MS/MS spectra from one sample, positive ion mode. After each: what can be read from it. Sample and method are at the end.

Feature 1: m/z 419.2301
mz[130.065]=53 [C9H8N+]
mz[132.081]=26 [C9H10N+]
mz[159.092]=100 [C10H11N2+]
mz[170.060]=20 [C11H8NO+]
mz[170.097]=17 [C12H12N+]
mz[197.108]=10 [C13H13N2+]
mz[215.119]=15 [C13H15N2O+]
mz[216.113]=11 [C12H14N3O+]
mz[233.150]=15 [C10H21N2O4+]
mz[242.129]=19 [C14H16N3O+]
mz[260.140]=18 [C14H18N3O2+]
mz[271.108]=27 [C15H15N2O3+]
mz[288.135]=33 [C15H18N3O3+]
mz[402.202]=13 [C21H28N3O5+]
ID: [M+H]+ of C21H30N4O5; a weak lead is CC(C)CC(NC(=O)C(NC(=O)C(N)Cc1c[nH]c2ccccc12)C(C)O)C(=O)O or something close to it. (p = 0.52). RT 144 s.
Structure candidates for C21H30N4O5 [M+H]+, most likely first: 0.36 CC(C)CC(NC(=O)C(NC(=O)C(N)Cc1c[nH]c2ccccc12)C(C)O)C(=O)O; 0.07 CCC(C)C(NC(=O)C(NC(=O)C(N)Cc1c[nH]c2ccccc12)C(C)O)C(=O)O; 0.57 not listed

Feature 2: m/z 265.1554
mz[86.097]=5 [C5H12N+]
mz[100.076]=16 [C5H10NO+]
mz[103.054]=3
mz[110.072]=5
mz[120.081]=65 [C8H10N+]
mz[121.085]=3
mz[131.049]=6 [C9H7O+]
mz[156.077]=5
mz[166.087]=100 [C9H12NO2+]
mz[201.059]=3
mz[202.123]=12 [C13H16NO+]
mz[219.150]=6 [C13H19N2O+]
mz[248.129]=31 [C14H18NO3+]
mz[265.155]=49 [C14H21N2O3+ precursor]
ID: [M+H]+ of C14H20N2O3; best candidate, uncertain: 2-(5-aminopentanoylamino)-3-phenylpropanoic acid, NCCCCC(=O)NC(Cc1ccccc1)C(=O)O. Likely class: Carboxylic acids and derivatives. (p = 0.58). RT 126 s.
Structure candidates for C14H20N2O3 [M+H]+, most likely first: 0.58 2-(5-aminopentanoylamino)-3-phenylpropanoic acid, NCCCCC(=O)NC(Cc1ccccc1)C(=O)O; 0.42 not listed

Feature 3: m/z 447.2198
mz[86.097]=25 [C5H12N+]
mz[103.039]=3 [C4H7O3+]
mz[116.070]=4 [C5H10NO2+]
mz[138.053]=5 [C5H9NNaO2+]
mz[186.020]=3
mz[187.108]=7 [C8H15N2O3+]
mz[195.113]=3 [C10H15N2O2+]
mz[207.111]=5 [C9H16N2NaO2+]
mz[235.106]=6 [C10H16N2NaO3+]
mz[253.116]=16 [C10H18N2NaO4+]
mz[323.184]=6
mz[334.174]=3 [C15H25N3NaO4+]
mz[350.169]=31 [C15H25N3NaO5+]
mz[447.220]=100 [C20H32N4NaO6+ precursor]
ID: Likely formula C20H32N4O6 ([M+Na]+, ion C20H32N4NaO6+). This scan alone may not settle the call. (p = 0.80). RT 129 s.

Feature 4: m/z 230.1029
mz[87.044]=9 [C4H7O2+]
mz[114.055]=1
mz[115.039]=6 [C5H7O3+]
mz[116.071]=13 [C5H10NO2+]
mz[117.074]=1
mz[184.097]=53 [C9H14NO3+]
mz[212.092]=100 [C10H14NO4+]
mz[230.102]=9 [C10H16NO5+ precursor]
ID: Likely 1-(4-carboxybutanoyl)pyrrolidine-2-carboxylic acid, O=C(O)CCCC(=O)N1CCCC1C(=O)O (C10H15NO5, [M+H]+). Likely class: Carboxylic acids and derivatives. (p = 0.72). RT 123 s.
Structure candidates for C10H15NO5 [M+H]+, most likely first: 0.72 1-(4-carboxybutanoyl)pyrrolidine-2-carboxylic acid, O=C(O)CCCC(=O)N1CCCC1C(=O)O; 0.03 1-[(3R)-3-carboxybutanoyl]pyrrolidine-2-carboxylic acid, CC(CC(=O)N1CCCC1C(=O)O)C(=O)O; 0.25 not listed

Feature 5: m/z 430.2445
mz[81.070]=7 [C6H9+]
mz[84.081]=7 [C5H10N+ tetrahydropyridinium (piperidine type)]
mz[86.097]=1
mz[87.044]=1
mz[99.044]=5 [C5H7O2+]
mz[102.092]=7 [C5H12NO+]
mz[115.039]=12 [C5H7O3+]
mz[123.117]=22 [C9H15+]
mz[159.065]=25 [C7H11O4+]
mz[176.092]=4 [C7H14NO4+]
mz[216.123]=100 [C10H18NO4+]
mz[242.140]=4 [C12H20NO4+]
mz[298.202]=2
mz[430.244]=36 [C21H36NO8+ precursor]
ID: Likely COC(=O)CCC(=O)OCCN1C(C)(C)CC(OC(=O)CCC(=O)OC)CC1(C)C (C21H35NO8, [M+H]+). Likely class: Carboxylic acids and derivatives. (p = 0.78). RT 146 s.
Structure candidates for C21H35NO8 [M+H]+, most likely first: 0.78 COC(=O)CCC(=O)OCCN1C(C)(C)CC(OC(=O)CCC(=O)OC)CC1(C)C; 0.22 not listed

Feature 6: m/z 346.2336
mz[84.045]=2
mz[86.097]=19 [C5H12N+]
mz[96.081]=2
mz[101.071]=13 [C4H9N2O+]
mz[113.107]=5 [C6H13N2+]
mz[132.102]=2
mz[142.123]=6 [C8H16NO+]
mz[143.118]=5 [C7H15N2O+]
mz[156.103]=3
mz[184.096]=2
mz[187.144]=100 [C9H19N2O2+]
mz[215.139]=21 [C10H19N2O3+]
mz[245.188]=1
mz[296.234]=1
ID: [M+H]+ of C16H31N3O5; a weak lead is Thr-Ile-Leu, CCC(C)C(NC(=O)C(N)C(C)O)C(=O)NC(CC(C)C)C(=O)O or something close to it. Likely class: Polypeptides. (p = 0.51). RT 129 s.
Structure candidates for C16H31N3O5 [M+H]+, most likely first: 0.09 Thr-Ile-Leu, CCC(C)C(NC(=O)C(N)C(C)O)C(=O)NC(CC(C)C)C(=O)O; 0.05 Thr-Ile-Ile, CCC(C)C(NC(=O)C(NC(=O)C(N)C(C)O)C(C)CC)C(=O)O; 0.05 Thr-Leu-Leu, CC(C)CC(NC(=O)C(CC(C)C)NC(=O)C(N)C(C)O)C(=O)O; 0.04 Thr-Leu-Ile, CCC(C)C(NC(=O)C(CC(C)C)NC(=O)C(N)C(C)O)C(=O)O; 0.77 not listed

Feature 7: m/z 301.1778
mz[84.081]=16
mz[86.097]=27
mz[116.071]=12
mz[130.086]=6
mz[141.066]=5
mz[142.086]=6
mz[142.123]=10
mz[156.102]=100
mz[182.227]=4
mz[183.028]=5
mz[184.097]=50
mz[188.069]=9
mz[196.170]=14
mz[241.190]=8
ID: Low-mass fragments fit 156.102 C8H14NO2+, 142.123 C8H16NO+, 142.086 C7H12NO2+, 116.071 C5H10NO2+, 86.097 C5H12N+, 84.081 C5H10N+. Commonly read as 86.097 (leucine or isoleucine immonium), 84.081 (lysine or pipecolate immonium), though other structures fit. RT 130 s.

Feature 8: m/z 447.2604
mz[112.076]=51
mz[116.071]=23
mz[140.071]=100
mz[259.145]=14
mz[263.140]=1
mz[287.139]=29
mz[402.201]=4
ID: Low-mass fragments fit 140.071 C7H10NO2+, 116.071 C5H10NO2+, 112.076 C6H10NO+. Formula candidates: C23H35N4O5+, score 0.39. RT 154 s.

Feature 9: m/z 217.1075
mz[80.948]=2
mz[83.049]=15 [C5H7O+]
mz[85.065]=4 [C5H9O+]
mz[89.024]=2
mz[89.060]=9 [C4H9O2+]
mz[101.060]=14 [C5H9O2+]
mz[111.044]=64 [C6H7O2+]
mz[113.060]=2
mz[127.076]=3
mz[129.055]=12 [C6H9O3+]
mz[155.070]=100 [C8H11O3+]
mz[173.081]=90 [C8H13O4+]
mz[199.097]=11 [C10H15O4+]
mz[217.107]=72 [C10H17O5+ precursor]
ID: [M+H]+ of C10H16O5; best candidate, uncertain: Lactone G (AA-DEG), O=C1CCCCC(=O)OCCOCCO1. (p = 0.62). RT 150 s.
Structure candidates for C10H16O5 [M+H]+, most likely first: 0.62 Lactone G (AA-DEG), O=C1CCCCC(=O)OCCOCCO1; 0.38 not listed

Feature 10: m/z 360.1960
mz[86.097]=3
mz[104.053]=28 [C4H10NS+]
mz[130.050]=6 [C5H8NO3+]
mz[132.103]=2
mz[149.096]=3
mz[183.092]=4
mz[201.106]=11 [C9H17N2OS+]
mz[201.122]=2
mz[229.102]=9
mz[229.155]=100 [C11H21N2O3+]
mz[230.078]=3
mz[312.192]=2
mz[343.168]=2
mz[360.196]=11 [C16H30N3O4S+ precursor]
ID: [M+H]+ of C16H29N3O4S; a weak lead is Met-Pro-Ile, CCC(C)C(NC(=O)C1CCCN1C(=O)C(N)CCSC)C(=O)O or something close to it. (p = 0.52). RT 140 s.
Structure candidates for C16H29N3O4S [M+H]+, most likely first: 0.22 Met-Pro-Ile, CCC(C)C(NC(=O)C1CCCN1C(=O)C(N)CCSC)C(=O)O; 0.17 Met-Pro-Leu, CSCCC(N)C(=O)N1CCCC1C(=O)NC(CC(C)C)C(=O)O; 0.61 not listed

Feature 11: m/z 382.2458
mz[86.097]=18 [C5H12N+]
mz[110.071]=100 [C5H8N3+]
mz[120.081]=6 [C8H10N+]
mz[136.076]=5 [C8H10NO+]
mz[138.066]=6 [C6H8N3O+]
mz[166.061]=17 [C7H8N3O2+]
mz[178.134]=18 [C10H16N3+]
mz[189.087]=9 [C7H13N2O4+]
mz[217.082]=7
mz[223.156]=48 [C11H19N4O+]
mz[234.124]=14 [C12H16N3O2+]
mz[251.151]=78 [C12H19N4O2+]
mz[269.161]=22 [C12H21N4O3+]
mz[382.246]=24 [C18H32N5O4+ precursor]
ID: [M+H]+ of C18H31N5O4; a weak lead is CCC(C)C(N)C(=O)NC(Cc1cnc[nH]1)C(=O)NC(CC(C)C)C(=O)O or something close to it. Likely class: Polypeptides. (p = 0.52). RT 123 s.
Structure candidates for C18H31N5O4 [M+H]+, most likely first: 0.15 CC(C)CC(N)C(=O)NC(Cc1cnc[nH]1)C(=O)NC(CC(C)C)C(=O)O; 0.09 CCC(C)C(NC(=O)C(Cc1cnc[nH]1)NC(=O)C(N)CC(C)C)C(=O)O; 0.05 CCC(C)C(N)C(=O)NC(Cc1cnc[nH]1)C(=O)NC(CC(C)C)C(=O)O; 0.04 CCC(C)C(N)C(=O)NC(Cc1cnc[nH]1)C(=O)NC(C(=O)O)C(C)CC; 0.67 not listed

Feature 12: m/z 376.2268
mz[86.097]=31 [C5H12N+]
mz[104.053]=27 [C4H10NS+]
mz[120.081]=5 [C8H10N+]
mz[132.102]=4
mz[166.048]=6
mz[169.134]=4 [C9H17N2O+]
mz[172.116]=42 [C9H18NS+]
mz[217.137]=100 [C10H21N2OS+]
mz[229.155]=13 [C11H21N2O3+]
mz[233.126]=5
mz[245.132]=27 [C11H21N2O2S+]
mz[245.186]=12 [C12H25N2O3+]
mz[263.140]=8
mz[279.132]=17
ID: Likely formula C17H33N3O4S ([M+H]+, ion C17H34N3O4S+). This scan alone may not settle the call. (p = 0.87). RT 140 s.

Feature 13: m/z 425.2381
mz[86.097]=18 [C5H12N+]
mz[116.071]=14 [C5H10NO2+]
mz[185.129]=2
mz[213.124]=100 [C10H17N2O3+]
ID: Ion formula probably C20H33N4O6+. Likely class: Polypeptides. (p = 0.80). RT 127 s.

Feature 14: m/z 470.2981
mz[86.097]=41 [C5H12N+]
mz[116.071]=12 [C5H10NO2+]
mz[126.055]=5 [C6H8NO2+]
mz[131.118]=13 [C6H15N2O+]
mz[159.092]=3
mz[183.150]=3
mz[197.129]=9 [C10H17N2O2+]
mz[198.133]=7
mz[208.098]=4 [C11H14NO3+]
mz[213.124]=50 [C10H17N2O3+]
mz[225.124]=12 [C11H17N2O3+]
mz[226.125]=3
mz[229.155]=100 [C11H21N2O3+]
mz[242.150]=12 [C11H20N3O3+]
ID: Ion formula probably C22H40N5O6+. (p = 0.81). RT 129 s.

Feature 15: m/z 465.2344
mz[84.081]=4
mz[86.097]=11 [C5H12N+]
mz[110.071]=5 [C5H8N3+]
mz[116.071]=5 [C5H10NO2+]
mz[120.081]=12 [C8H10N+]
mz[129.102]=3
mz[136.076]=5 [C8H10NO+]
mz[159.113]=9 [C7H15N2O2+]
mz[182.081]=2
mz[187.107]=3
mz[191.119]=3
mz[219.112]=3
mz[247.129]=3
mz[279.135]=100 [C14H19N2O4+]
ID: Likely formula C22H32N4O7 ([M+H]+, ion C22H33N4O7+). Likely class: Polypeptides. This scan alone may not settle the call. (p = 0.89). RT 125 s.

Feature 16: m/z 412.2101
mz[86.097]=16 [C5H12N+]
mz[104.107]=100 [C5H14NO+]
mz[109.102]=3
mz[116.071]=4 [C5H10NO2+]
mz[120.081]=2
mz[125.000]=6 [C2H6O4P+]
mz[183.076]=2
mz[184.074]=99 [C5H15NO4P+]
mz[213.124]=4
mz[214.127]=4
mz[229.144]=5 [C12H21O4+]
mz[269.171]=2
mz[394.199]=8 [C17H33NO7P+]
mz[412.210]=33 [C17H35NO8P+ precursor]
ID: Tentatively the lipid LPC 9:1;O (C17H34NO8P, [M+H]+). (p = 0.74). RT 134 s.

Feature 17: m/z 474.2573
mz[84.045]=9 [C4H6NO+]
mz[86.097]=100 [C5H12N+]
mz[102.055]=11 [C4H8NO2+]
mz[116.071]=19 [C5H10NO2+]
mz[201.124]=24 [C9H17N2O3+]
mz[215.140]=85 [C10H19N2O3+]
mz[216.098]=10 [C8H14N3O4+]
mz[216.143]=58
mz[229.118]=12 [C10H17N2O4+]
mz[231.171]=9 [C11H23N2O3+]
mz[242.151]=11 [C11H20N3O3+]
mz[244.093]=22 [C9H14N3O5+]
mz[357.177]=13 [C15H25N4O6+]
mz[359.179]=14 [C14H25N5O6+•]
ID: Ion formula probably C20H36N5O8+. (p = 0.69). RT 127 s.
Structure candidates for C20H35N5O8 [M+H]+, most likely first: 0.07 CC(C)CC(NC(=O)C(CCC(=O)O)NC(=O)C(N)CC(N)=O)C(=O)NC(C(=O)O)C(C)C (in silico); 0.03 CCC(C)C(NC(=O)C(CCC(=O)O)NC(=O)C(N)CC(N)=O)C(=O)NC(C(=O)O)C(C)C (in silico); 0.90 not listed

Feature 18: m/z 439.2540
mz[86.097]=35 [C5H12N+]
mz[114.055]=10 [C5H8NO2+]
mz[116.071]=15 [C5H10NO2+]
mz[183.113]=22 [C9H15N2O2+]
mz[183.150]=43 [C10H19N2O+]
mz[211.108]=100 [C10H15N2O3+]
mz[211.144]=51 [C11H19N2O2+]
mz[213.123]=14 [C10H17N2O3+]
mz[229.155]=50 [C11H21N2O3+]
mz[279.171]=9 [C15H23N2O3+]
mz[296.198]=21 [C15H26N3O3+]
mz[324.192]=28 [C16H26N3O4+]
mz[324.229]=13 [C17H30N3O3+]
mz[326.208]=41 [C16H28N3O4+]
ID: Ion formula probably C21H35N4O6+. Another ion of the same compound would help confirm this. (p = 0.67). RT 137 s.

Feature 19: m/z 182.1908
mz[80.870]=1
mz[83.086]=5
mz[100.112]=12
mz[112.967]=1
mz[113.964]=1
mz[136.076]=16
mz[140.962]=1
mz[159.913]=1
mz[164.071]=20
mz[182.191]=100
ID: Ion formula C12H24N+; adduct and structure open. RT 143 s.

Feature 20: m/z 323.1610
mz[96.081]=1
mz[124.076]=20 [C7H10NO+]
mz[136.076]=11 [C8H10NO+]
mz[164.071]=100 [C9H10NO2+]
mz[182.081]=77 [C9H12NO3+]
ID: Ion formula probably C16H23N2O5+. (p = 0.51). RT 136 s.

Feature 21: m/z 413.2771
mz[86.097]=1
mz[87.056]=1
mz[112.076]=46 [C6H10NO+]
mz[116.071]=30 [C5H10NO2+]
mz[133.032]=1
mz[140.071]=100 [C7H10NO2+]
mz[171.150]=1
mz[185.093]=1
mz[215.139]=6 [C10H19N2O3+]
mz[218.077]=3
mz[225.160]=30 [C12H21N2O2+]
mz[253.155]=31 [C13H21N2O3+]
mz[277.056]=1
mz[368.220]=2
ID: Ion formula probably C20H37N4O5+. This scan alone may not settle the call. (p = 0.74). RT 141 s.

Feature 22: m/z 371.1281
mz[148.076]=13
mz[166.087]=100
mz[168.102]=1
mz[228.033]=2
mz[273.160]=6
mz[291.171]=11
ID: Losses from the precursor: SO3 to 291.171. Formula candidates: C16H23N2O6S+, score 0.67. The first would be C16H22N2O6S as [M+H]+. Under C16H23N2O6S+: fragments: 291.171 C16H23N2O3+, 273.160 C16H21N2O2+, 166.087 C9H12NO2+, 148.076 C9H10NO+. RT 143 s.

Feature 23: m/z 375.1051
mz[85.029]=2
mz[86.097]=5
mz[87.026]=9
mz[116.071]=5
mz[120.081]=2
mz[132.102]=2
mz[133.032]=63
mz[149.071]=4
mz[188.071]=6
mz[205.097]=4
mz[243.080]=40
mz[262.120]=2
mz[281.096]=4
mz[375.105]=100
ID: Formula candidates: C15H23N2O5S2+, score 0.56. The first would be C15H22N2O5S2 as [M+H]+. Under C15H23N2O5S2+: main product ions: 281.096 C13H17N2O3S+, 243.080 C10H15N2O3S+, 205.097 C11H13N2O2+, 188.071 C11H10NO2+, 149.071 C8H9N2O+, 133.032 C5H9O2S+, 116.071 C5H10NO2+, 87.026 C4H7S+, 86.097 C5H12N+. RT 138 s.

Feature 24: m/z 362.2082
mz[100.076]=13 [C5H10NO+]
mz[114.055]=2
mz[116.071]=70 [C5H10NO2+]
mz[120.081]=92 [C8H10N+]
mz[131.049]=9 [C9H7O+]
mz[201.139]=12 [C13H17N2+]
mz[202.123]=8 [C13H16NO+]
mz[219.150]=2
mz[229.134]=2
mz[230.118]=32 [C14H16NO2+]
mz[247.145]=100 [C14H19N2O2+]
mz[263.139]=50 [C14H19N2O3+]
mz[345.181]=7 [C19H25N2O4+]
mz[362.208]=11 [C19H28N3O4+ precursor]
ID: [M+H]+ of C19H27N3O4; a weak lead is Val-Phe-Pro, CC(C)C(N)C(=O)NC(Cc1ccccc1)C(=O)N1CCCC1C(=O)O or something close to it. (p = 0.52). RT 130 s.

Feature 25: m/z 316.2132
mz[84.081]=9 [C5H10N+]
mz[85.029]=7 [C4H5O2+]
mz[86.097]=42 [C5H12N+]
mz[102.092]=100 [C5H12NO+]
mz[105.034]=6 [C7H5O+]
mz[116.071]=13 [C5H10NO2+]
mz[116.107]=20 [C6H14NO+]
mz[120.081]=7 [C8H10N+]
mz[123.117]=28 [C9H15+]
mz[133.032]=7
mz[133.134]=19
mz[199.181]=7
mz[231.020]=6
mz[316.212]=69 [C16H30NO5+ precursor]
ID: Likely formula C16H29NO5 ([M+H]+, ion C16H30NO5+). This scan alone may not settle the call. (p = 0.80). RT 128 s.
Structure candidates for C16H29NO5 [M+H]+, most likely first: 0.09 COC(=O)CCC(=O)OCCN1C(C)(C)CC(O)CC1(C)C; 0.03 CC1(C)CC(OC(=O)CCCC(=O)O)CC(C)(C)N1CCO (in silico); 0.88 not listed

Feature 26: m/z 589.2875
mz[84.045]=2
mz[86.097]=1
mz[107.050]=1
mz[116.071]=11 [C5H10NO2+]
mz[181.098]=1
mz[209.093]=2
mz[218.118]=53 [C13H16NO2+]
mz[227.103]=26 [C10H15N2O4+]
mz[245.113]=2
mz[246.113]=100 [C14H16NO3+]
mz[317.186]=2
mz[345.182]=23 [C19H25N2O4+]
mz[474.226]=3
ID: Ion formula probably C29H41N4O9+. (p = 0.69). RT 149 s.

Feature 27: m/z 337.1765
mz[124.076]=8 [C7H10NO+]
mz[136.076]=10 [C8H10NO+]
mz[164.071]=100 [C9H10NO2+]
mz[166.086]=1
mz[182.082]=87 [C9H12NO3+]
ID: Ion formula probably C17H25N2O5+. Another ion of the same compound would help confirm this. (p = 0.76). RT 147 s.

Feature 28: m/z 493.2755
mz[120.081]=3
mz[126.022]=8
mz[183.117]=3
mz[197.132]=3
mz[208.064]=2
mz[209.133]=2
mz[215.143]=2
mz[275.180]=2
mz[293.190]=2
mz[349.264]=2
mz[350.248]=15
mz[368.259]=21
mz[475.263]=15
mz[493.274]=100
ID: Losses from the precursor: H2O to 475.263. Low-mass fragments fit 120.081 C8H10N+. Commonly read as 120.081 (phenylalanine immonium), though other structures fit. Formula candidates: C26H41N2O5S+, score 0.18. RT 146 s.

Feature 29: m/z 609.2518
mz[119.086]=4
mz[126.022]=15 [C2H8NO3S+]
mz[208.065]=4
mz[209.133]=100
mz[223.149]=4
mz[227.143]=6 [C16H19O+]
mz[315.212]=12
mz[333.222]=40
mz[344.173]=5
mz[351.233]=36
mz[458.236]=9
mz[476.247]=77
mz[494.258]=48
mz[512.268]=57 [C26H42NO7S+]
ID: Ion formula probably C26H45N2O10S2+. Likely class: Steroids and steroid derivatives. (p = 0.76). RT 149 s.
Structure candidates for C26H41NO10S2 [M+NH4]+, most likely first: 0.11 CC(CCC(=O)NCCS(=O)(=O)O)C1CCC2C3C(=O)CC4CC(=O)CCC4(C)C3CC(OS(=O)(=O)O)C12C (in silico); 0.04 CC(CCC(=O)NCCS(=O)(=O)O)C1CCC2C3C(OS(=O)(=O)O)CC4=CC(=O)CCC4(C)C3CC(O)C12C (in silico); 0.85 not listed

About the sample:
Sample origin: Mus musculus
Mass spectrometer: Q Exactive
Study design: Fecal metabolomics of mice in four groups combining bile salt hydrolase status (BSH+ or BSH-) with air or intermittent hypoxia exposure. The study asks how hypoxia and bile salt hydrolase activity change the fecal bile acid and metabolite profile.
Material: feces
Project: IHCair BSH mouse fecal QE
